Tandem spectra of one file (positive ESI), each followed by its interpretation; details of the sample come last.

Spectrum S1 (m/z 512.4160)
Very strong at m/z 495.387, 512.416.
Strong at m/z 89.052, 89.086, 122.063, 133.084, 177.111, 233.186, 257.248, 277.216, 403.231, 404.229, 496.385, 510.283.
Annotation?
Ion formula probably C26H58NO8+. A better scan would help confirm this. Eluted at 8.4 min.

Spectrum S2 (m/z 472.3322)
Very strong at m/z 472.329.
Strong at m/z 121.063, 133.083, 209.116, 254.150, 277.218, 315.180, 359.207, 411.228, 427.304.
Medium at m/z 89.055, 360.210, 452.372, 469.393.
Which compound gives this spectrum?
Ion formula probably C26H47O7+. The selected precursor is its M+1 isotope peak. Eluted at 8.5 min.

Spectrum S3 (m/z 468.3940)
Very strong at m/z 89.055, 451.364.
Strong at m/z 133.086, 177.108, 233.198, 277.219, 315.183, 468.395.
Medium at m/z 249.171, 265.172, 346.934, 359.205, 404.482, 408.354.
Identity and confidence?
Ion formula probably C24H54NO7+. A better scan would help confirm this. Much of the strong signal is not assigned to this ion. Eluted at 8.5 min.

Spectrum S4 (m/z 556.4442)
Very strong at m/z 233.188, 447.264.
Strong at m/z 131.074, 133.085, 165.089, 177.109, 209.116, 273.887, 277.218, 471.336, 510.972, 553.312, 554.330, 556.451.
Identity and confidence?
Ion formula probably C28H62NO9+. A better scan would help confirm this. Eluted at 8.5 min.

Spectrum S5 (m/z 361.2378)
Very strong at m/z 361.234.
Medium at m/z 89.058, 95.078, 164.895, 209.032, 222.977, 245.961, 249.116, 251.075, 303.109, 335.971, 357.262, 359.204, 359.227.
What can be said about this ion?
Ion formula probably C20H34NaO4+. A better scan would help confirm this. Eluted at 8.5 min.

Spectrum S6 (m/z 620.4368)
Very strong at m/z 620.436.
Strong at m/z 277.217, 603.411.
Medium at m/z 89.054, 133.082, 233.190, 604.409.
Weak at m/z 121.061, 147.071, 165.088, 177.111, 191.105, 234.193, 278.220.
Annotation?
[M+NH4]+ of C32H58O10; best candidate, uncertain: Igepal CA, CC(C)(C)CC(C)(C)c1ccc(OCCOCCOCCOCCOCCOCCOCCOCCOCCO)cc1. Confidence 0.56. Eluted at 8.6 min.
Candidates for C32H58O10 [M+NH4]+, with the chance of each: Igepal CA, CC(C)(C)CC(C)(C)c1ccc(OCCOCCOCCOCCOCCOCCOCCOCCOCCO)cc1, p=56%; CCCCCCCCc1ccc(OCCOCCOCCOCCOCCOCCOCCOCCOCCO)cc1, p=13%; none of these, p=31%
Peak formulas, by exact mass: 620.436 = C32H62NO10+ (precursor); 603.411 = C32H59O10+; 277.217 = C18H29O2+; 233.190 = C16H25O+; 191.105 = C12H15O2+; 177.111 = C8H17O4+

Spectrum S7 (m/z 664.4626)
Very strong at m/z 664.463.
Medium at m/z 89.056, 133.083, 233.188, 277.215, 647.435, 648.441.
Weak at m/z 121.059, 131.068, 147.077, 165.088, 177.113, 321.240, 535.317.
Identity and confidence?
[M+NH4]+ of C34H62O11; best candidate, uncertain: Oxtoxynol-10, CC(C)(C)CC(C)(C)c1ccc(OCCOCCOCCOCCOCCOCCOCCOCCOCCOCCO)cc1. Confidence 0.58. Eluted at 8.6 min.
Candidates for C34H62O11 [M+NH4]+, with the chance of each: Oxtoxynol-10, CC(C)(C)CC(C)(C)c1ccc(OCCOCCOCCOCCOCCOCCOCCOCCOCCOCCO)cc1, p=58%; CCCCCCCCc1ccc(OCCOCCOCCOCCOCCOCCOCCOCCOCCOCCO)cc1, p=10%; CCCCCC(C)(C)c1ccc(OCCOCCOCCOCCOCCOCCOCCOCCOCCOCCO)cc1, p=4%; none of these, p=28%
Peak formulas, by exact mass: 664.463 = C34H66NO11+ (precursor); 647.435 = C34H63O11+; 321.240 = C20H33O3+; 277.215 = C18H29O2+; 233.188 = C16H25O+; 177.113 = C8H17O4+; 131.068 = C6H11O3+

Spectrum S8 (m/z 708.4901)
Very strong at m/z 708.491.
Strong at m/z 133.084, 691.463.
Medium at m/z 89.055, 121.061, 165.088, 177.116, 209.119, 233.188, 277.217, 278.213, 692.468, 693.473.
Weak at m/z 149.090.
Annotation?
The ion is C36H70NO12+. A better scan would help confirm this. Confidence 0.96. Eluted at 8.6 min.
Peak formulas, by exact mass: 708.491 = C36H70NO12+ (precursor); 691.463 = C36H67O12+; 278.213 = C17H28NO2+; 277.217 = C18H29O2+; 233.188 = C16H25O+

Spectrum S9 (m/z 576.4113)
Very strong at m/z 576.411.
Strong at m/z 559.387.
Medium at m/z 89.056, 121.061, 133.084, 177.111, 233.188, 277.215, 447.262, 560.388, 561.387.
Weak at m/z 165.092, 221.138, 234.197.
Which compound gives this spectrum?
Likely Anapoe-X-114, CC(C)(C)CC(C)(C)c1ccc(OCCOCCOCCOCCOCCOCCOCCOCCO)cc1 (C30H54O9, [M+NH4]+). Likely class: Benzene and substituted derivatives. Confidence 0.74. Eluted at 8.6 min.
Candidates for C30H54O9 [M+NH4]+, with the chance of each: Anapoe-X-114, CC(C)(C)CC(C)(C)c1ccc(OCCOCCOCCOCCOCCOCCOCCOCCO)cc1, p=74%; CCCCCCCCc1ccc(OCCOCCOCCOCCOCCOCCOCCOCCO)cc1, p=4%; none of these, p=22%
Peak formulas, by exact mass: 576.411 = C30H58NO9+ (precursor); 559.387 = C30H55O9+; 277.215 = C18H29O2+ (piece *CCOCCOc1ccc(C(C)(C)CC(C)(C)C)cc1); 233.188 = C16H25O+ (piece *CCOc1ccc(C(C)(C)CC(C)(C)C)cc1); 221.138 = C10H21O5+ (piece *CCOCCOCCOCCOCCO); 177.111 = C8H17O4+ (piece *CCOCCOCCOCCO); 165.092 = C10H13O2+

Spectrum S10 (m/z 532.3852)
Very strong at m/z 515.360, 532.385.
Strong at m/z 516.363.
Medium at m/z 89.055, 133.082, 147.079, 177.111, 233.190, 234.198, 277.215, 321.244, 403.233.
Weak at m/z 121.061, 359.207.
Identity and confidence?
Likely CC(C)(C)CC(C)(C)c1ccc(OCCOCCOCCOCCOCCOCCOCCO)cc1 (C28H50O8, [M+NH4]+). Likely class: Benzene and substituted derivatives. Confidence 0.75. Eluted at 8.7 min.
Candidates for C28H50O8 [M+NH4]+, with the chance of each: CC(C)(C)CC(C)(C)c1ccc(OCCOCCOCCOCCOCCOCCOCCO)cc1, p=75%; CCCCCC(C)(C)c1ccc(OCCOCCOCCOCCOCCOCCOCCO)cc1, p=4%; none of these, p=21%
Peak formulas, by exact mass: 532.385 = C28H54NO8+ (precursor); 515.360 = C28H51O8+; 403.233 = C20H35O8+ (piece *c1ccc(OCCOCCOCCOCCOCCOCCOCCO)cc1); 359.207 = C18H31O7+; 277.215 = C18H29O2+ (piece *CCOCCOc1ccc(C(C)(C)CC(C)(C)C)cc1); 233.190 = C16H25O+ (piece *CCOc1ccc(C(C)(C)CC(C)(C)C)cc1); 147.079 = C10H11O+

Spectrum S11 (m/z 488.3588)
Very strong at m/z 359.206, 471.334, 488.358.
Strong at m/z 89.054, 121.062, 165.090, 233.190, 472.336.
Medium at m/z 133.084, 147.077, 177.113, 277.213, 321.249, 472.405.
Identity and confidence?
Likely CC(C)(C)CC(C)(C)c1ccc(OCCOCCOCCOCCOCCOCCO)cc1 (C26H46O7, [M+NH4]+). Likely class: Benzene and substituted derivatives. A better scan would help confirm this. Confidence 0.73. Eluted at 8.7 min.
Candidates for C26H46O7 [M+NH4]+, with the chance of each: CC(C)(C)CC(C)(C)c1ccc(OCCOCCOCCOCCOCCOCCO)cc1, p=73%; none of these, p=27%
Peak formulas, by exact mass: 488.358 = C26H50NO7+ (precursor); 471.334 = C26H47O7+; 359.206 = C18H31O7+ (piece *c1ccc(OCCOCCOCCOCCOCCOCCO)cc1); 233.190 = C16H25O+ (piece *CCOc1ccc(C(C)(C)CC(C)(C)C)cc1); 165.090 = C10H13O2+

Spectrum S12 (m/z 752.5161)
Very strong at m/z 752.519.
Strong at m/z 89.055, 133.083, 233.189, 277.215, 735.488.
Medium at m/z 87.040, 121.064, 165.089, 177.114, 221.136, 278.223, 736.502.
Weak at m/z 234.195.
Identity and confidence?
Ion formula probably C38H74NO13+. Confidence 0.64. Eluted at 8.7 min.
Peak formulas, by exact mass: 752.519 = C38H74NO13+ (precursor); 735.488 = C38H71O13+; 277.215 = C18H29O2+; 233.189 = C16H25O+; 221.136 = C10H21O5+; 165.089 = C10H13O2+; 121.064 = C8H9O+

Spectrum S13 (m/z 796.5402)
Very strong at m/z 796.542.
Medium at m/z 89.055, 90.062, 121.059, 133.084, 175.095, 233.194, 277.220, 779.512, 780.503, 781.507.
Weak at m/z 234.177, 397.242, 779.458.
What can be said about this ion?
Ion formula probably C40H78NO14+. A better scan would help confirm this. Eluted at 8.8 min.

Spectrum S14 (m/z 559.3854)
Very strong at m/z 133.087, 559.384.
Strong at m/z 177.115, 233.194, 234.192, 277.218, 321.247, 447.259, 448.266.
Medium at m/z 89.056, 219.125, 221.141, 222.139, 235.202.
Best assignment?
Ion formula probably C30H55O9+. This ion alone may not settle the call. Eluted at 8.8 min.

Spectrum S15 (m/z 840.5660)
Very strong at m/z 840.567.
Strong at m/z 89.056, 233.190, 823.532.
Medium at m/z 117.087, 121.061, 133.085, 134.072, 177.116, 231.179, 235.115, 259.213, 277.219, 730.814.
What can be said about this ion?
Ion formula probably C42H82NO15+. The call may need more than this one scan. Eluted at 8.8 min.

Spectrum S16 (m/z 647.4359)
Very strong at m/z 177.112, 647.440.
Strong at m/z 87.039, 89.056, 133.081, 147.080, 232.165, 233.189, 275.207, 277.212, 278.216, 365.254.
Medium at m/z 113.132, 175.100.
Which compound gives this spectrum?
Ion formula probably C34H63O11+. Eluted at 8.8 min.

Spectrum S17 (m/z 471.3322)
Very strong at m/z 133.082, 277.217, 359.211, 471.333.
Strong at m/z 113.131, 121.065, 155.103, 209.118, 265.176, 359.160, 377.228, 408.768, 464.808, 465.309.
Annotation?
Ion formula probably C26H47O7+. Much of the strong signal is not assigned to this ion. Eluted at 8.9 min.

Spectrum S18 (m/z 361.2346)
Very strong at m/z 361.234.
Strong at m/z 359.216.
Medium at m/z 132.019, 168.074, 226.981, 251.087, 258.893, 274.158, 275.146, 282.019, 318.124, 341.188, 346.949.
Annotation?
Ion formula probably C22H33O4+. A better scan would help confirm this. Eluted at 8.9 min.

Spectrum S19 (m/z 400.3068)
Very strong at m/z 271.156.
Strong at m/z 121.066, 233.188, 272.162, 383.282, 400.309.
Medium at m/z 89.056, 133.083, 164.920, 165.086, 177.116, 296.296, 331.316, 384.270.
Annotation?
Ion formula probably C22H42NO5+. Eluted at 8.9 min.

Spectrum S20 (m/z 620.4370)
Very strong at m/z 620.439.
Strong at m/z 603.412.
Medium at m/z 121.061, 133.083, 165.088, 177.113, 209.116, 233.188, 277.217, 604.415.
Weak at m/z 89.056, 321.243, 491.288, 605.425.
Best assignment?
[M+NH4]+ of C32H58O10; best candidate, uncertain: Igepal CA, CC(C)(C)CC(C)(C)c1ccc(OCCOCCOCCOCCOCCOCCOCCOCCOCCO)cc1. Confidence 0.57. Eluted at 9.1 min.
Candidates for C32H58O10 [M+NH4]+, with the chance of each: Igepal CA, CC(C)(C)CC(C)(C)c1ccc(OCCOCCOCCOCCOCCOCCOCCOCCOCCO)cc1, p=57%; CCCCCCCCc1ccc(OCCOCCOCCOCCOCCOCCOCCOCCOCCO)cc1, p=13%; none of these, p=30%
Peak formulas, by exact mass: 620.439 = C32H62NO10+ (precursor); 603.412 = C32H59O10+; 491.288 = C24H43O10+; 321.243 = C20H33O3+; 277.217 = C18H29O2+; 233.188 = C16H25O+; 209.116 = C12H17O3+; 177.113 = C8H17O4+

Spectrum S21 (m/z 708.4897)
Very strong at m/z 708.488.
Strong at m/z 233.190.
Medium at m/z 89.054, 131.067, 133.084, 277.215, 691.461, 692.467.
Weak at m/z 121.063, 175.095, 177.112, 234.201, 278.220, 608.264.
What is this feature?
Likely formula C36H66O12 ([M+NH4]+, ion C36H70NO12+). A better scan would help confirm this. Confidence 0.89. Eluted at 9.2 min.
Candidates for C36H66O12 [M+NH4]+, with the chance of each: Octoxynol-11, CC(C)(C)CC(C)(C)c1ccc(OCCOCCOCCOCCOCCOCCOCCOCCOCCOCCOCCO)cc1, p=25%; CCCCCCCCc1ccc(OCCOCCOCCOCCOCCOCCOCCOCCOCCOCCOCCO)cc1, p=24%; none of these, p=51%
Peak formulas, by exact mass: 708.488 = C36H70NO12+ (precursor); 691.461 = C36H67O12+; 277.215 = C18H29O2+; 233.190 = C16H25O+; 177.112 = C8H17O4+; 175.095 = C8H15O4+; 121.063 = C8H9O+

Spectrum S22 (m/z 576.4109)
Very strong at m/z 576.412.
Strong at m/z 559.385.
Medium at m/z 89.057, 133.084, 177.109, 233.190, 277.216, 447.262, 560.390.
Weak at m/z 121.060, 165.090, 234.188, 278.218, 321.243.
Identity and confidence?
Likely Anapoe-X-114, CC(C)(C)CC(C)(C)c1ccc(OCCOCCOCCOCCOCCOCCOCCOCCO)cc1 (C30H54O9, [M+NH4]+). Confidence 0.74. Eluted at 9.2 min.
Candidates for C30H54O9 [M+NH4]+, with the chance of each: Anapoe-X-114, CC(C)(C)CC(C)(C)c1ccc(OCCOCCOCCOCCOCCOCCOCCOCCO)cc1, p=74%; CCCCCCCCc1ccc(OCCOCCOCCOCCOCCOCCOCCOCCO)cc1, p=4%; none of these, p=22%
Peak formulas, by exact mass: 576.412 = C30H58NO9+ (precursor); 559.385 = C30H55O9+; 277.216 = C18H29O2+ (piece *CCOCCOc1ccc(C(C)(C)CC(C)(C)C)cc1); 233.190 = C16H25O+ (piece *CCOc1ccc(C(C)(C)CC(C)(C)C)cc1); 165.090 = C10H13O2+

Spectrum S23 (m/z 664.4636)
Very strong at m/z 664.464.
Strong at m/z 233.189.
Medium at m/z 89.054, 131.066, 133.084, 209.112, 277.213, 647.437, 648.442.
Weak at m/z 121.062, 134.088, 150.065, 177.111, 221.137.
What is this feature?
[M+NH4]+ of C34H62O11; best candidate, uncertain: Oxtoxynol-10, CC(C)(C)CC(C)(C)c1ccc(OCCOCCOCCOCCOCCOCCOCCOCCOCCOCCO)cc1. Confidence 0.54. Eluted at 9.2 min.
Candidates for C34H62O11 [M+NH4]+, with the chance of each: Oxtoxynol-10, CC(C)(C)CC(C)(C)c1ccc(OCCOCCOCCOCCOCCOCCOCCOCCOCCOCCO)cc1, p=54%; CCCCCCCCc1ccc(OCCOCCOCCOCCOCCOCCOCCOCCOCCOCCO)cc1, p=10%; CCCCCC(C)(C)c1ccc(OCCOCCOCCOCCOCCOCCOCCOCCOCCOCCO)cc1, p=4%; none of these, p=32%
Peak formulas, by exact mass: 664.464 = C34H66NO11+ (precursor); 647.437 = C34H63O11+; 277.213 = C18H29O2+; 233.189 = C16H25O+; 221.137 = C10H21O5+; 177.111 = C8H17O4+

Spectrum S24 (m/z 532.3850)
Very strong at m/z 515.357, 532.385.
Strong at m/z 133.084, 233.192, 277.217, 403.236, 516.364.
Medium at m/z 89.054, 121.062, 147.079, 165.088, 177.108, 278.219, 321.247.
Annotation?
[M+NH4]+ of C28H50O8; best candidate, uncertain: CC(C)(C)CC(C)(C)c1ccc(OCCOCCOCCOCCOCCOCCOCCO)cc1. A better scan would help confirm this. Confidence 0.61. Eluted at 9.2 min.
Candidates for C28H50O8 [M+NH4]+, with the chance of each: CC(C)(C)CC(C)(C)c1ccc(OCCOCCOCCOCCOCCOCCOCCO)cc1, p=61%; CCCCCCCCc1ccc(OCCOCCOCCOCCOCCOCCOCCO)cc1, p=3%; none of these, p=36%
Peak formulas, by exact mass: 532.385 = C28H54NO8+ (precursor); 515.357 = C28H51O8+; 277.217 = C18H29O2+; 147.079 = C10H11O+

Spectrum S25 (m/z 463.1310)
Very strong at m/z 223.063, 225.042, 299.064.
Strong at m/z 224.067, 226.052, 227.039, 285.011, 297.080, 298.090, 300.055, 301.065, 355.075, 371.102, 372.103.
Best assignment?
Ion formula probably C23H22F3N2O3S+. A better scan would help confirm this. Confidence 0.79. Eluted at 9.2 min.
Peak formulas, by exact mass: 355.075 = C21H14F3S+

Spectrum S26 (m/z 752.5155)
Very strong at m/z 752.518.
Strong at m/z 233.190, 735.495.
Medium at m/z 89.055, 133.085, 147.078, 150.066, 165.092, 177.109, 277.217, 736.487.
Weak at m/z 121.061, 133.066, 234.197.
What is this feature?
Ion formula probably C38H74NO13+. Confidence 0.89. Eluted at 9.2 min.
Peak formulas, by exact mass: 752.518 = C38H74NO13+ (precursor); 736.487 = C37H70NO13+; 277.217 = C18H29O2+; 233.190 = C16H25O+; 165.092 = C10H13O2+; 147.078 = C10H11O+

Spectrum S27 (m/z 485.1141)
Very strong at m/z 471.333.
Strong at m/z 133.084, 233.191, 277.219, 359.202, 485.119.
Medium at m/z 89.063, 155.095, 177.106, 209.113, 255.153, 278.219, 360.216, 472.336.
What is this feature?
The ion is C23H21F3N2NaO3S+. This ion alone may not settle the call. Much of the strong signal is not assigned to this ion. Eluted at 9.2 min.

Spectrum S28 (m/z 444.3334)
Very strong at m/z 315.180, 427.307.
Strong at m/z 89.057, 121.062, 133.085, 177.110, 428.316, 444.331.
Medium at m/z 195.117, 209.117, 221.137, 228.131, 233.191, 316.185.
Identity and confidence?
Likely CC(C)(C)CC(C)(C)c1ccc(OCCOCCOCCOCCOCCO)cc1 (C24H42O6, [M+NH4]+). Confidence 0.72. Eluted at 9.3 min.
Candidates for C24H42O6 [M+NH4]+, with the chance of each: CC(C)(C)CC(C)(C)c1ccc(OCCOCCOCCOCCOCCO)cc1, p=72%; CCCCCC(C)(C)c1ccc(OCCOCCOCCOCCOCCO)cc1, p=5%; none of these, p=23%
Peak formulas, by exact mass: 444.331 = C24H46NO6+ (precursor); 427.307 = C24H43O6+; 315.180 = C16H27O6+ (piece *c1ccc(OCCOCCOCCOCCOCCO)cc1); 233.191 = C16H25O+ (piece *CCOc1ccc(C(C)(C)CC(C)(C)C)cc1); 209.117 = C12H17O3+; 195.117 = C15H15+

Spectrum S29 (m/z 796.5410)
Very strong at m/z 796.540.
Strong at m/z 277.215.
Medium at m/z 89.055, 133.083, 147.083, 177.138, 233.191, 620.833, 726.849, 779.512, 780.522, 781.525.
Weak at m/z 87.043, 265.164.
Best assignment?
Ion formula probably C40H78NO14+. Eluted at 9.3 min.

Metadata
Organism: Citrus sinensis
Mass spectrometer: maXis 4G
Sample metadata: material: leaf; extract: ethanol (100%)
Data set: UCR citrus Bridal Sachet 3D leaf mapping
